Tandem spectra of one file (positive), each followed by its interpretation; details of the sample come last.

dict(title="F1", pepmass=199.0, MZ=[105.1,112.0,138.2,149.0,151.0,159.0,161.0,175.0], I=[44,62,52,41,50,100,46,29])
Reads as inorganic or metal-containing ion. Confidence 0.65. Retention 339 s.

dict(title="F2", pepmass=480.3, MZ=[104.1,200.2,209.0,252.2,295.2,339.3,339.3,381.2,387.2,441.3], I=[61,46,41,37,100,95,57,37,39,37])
Ion formula probably C27H46NO4S+. The call may need more than this one scan. Retention 386 s.

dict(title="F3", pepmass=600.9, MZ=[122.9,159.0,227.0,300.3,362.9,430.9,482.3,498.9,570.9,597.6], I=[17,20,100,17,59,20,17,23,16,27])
Reads as inorganic or metal-containing ion. Confidence 0.65. Retention 794 s.

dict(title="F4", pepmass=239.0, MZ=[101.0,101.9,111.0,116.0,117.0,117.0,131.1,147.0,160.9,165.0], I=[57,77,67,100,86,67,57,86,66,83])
Reads as inorganic or metal-containing ion. Confidence 0.65. Retention 803 s.

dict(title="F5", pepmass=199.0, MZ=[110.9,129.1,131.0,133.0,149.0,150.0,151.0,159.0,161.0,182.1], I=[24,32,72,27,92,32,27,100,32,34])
Reads as inorganic or metal-containing ion. Confidence 0.65. Retention 722 s.

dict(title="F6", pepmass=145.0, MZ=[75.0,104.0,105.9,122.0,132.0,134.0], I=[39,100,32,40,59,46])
Reads as inorganic or metal-containing ion. Confidence 0.80. Retention 795 s.

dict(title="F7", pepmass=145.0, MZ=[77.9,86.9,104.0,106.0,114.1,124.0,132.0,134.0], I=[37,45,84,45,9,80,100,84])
Reads as inorganic or metal-containing ion. Confidence 0.80. Retention 791 s.

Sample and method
Organism or sample type: Homo sapiens
Instrument: maXis
Preparation in this study: UPLC separation with high-resolution qTOF MS on a Bruker maXis.
This injection: method: UPLC, Bruker maXis; material: sputum; clinical group: cystic fibrosis
Data set: UPLC May 2014 CF Sputum
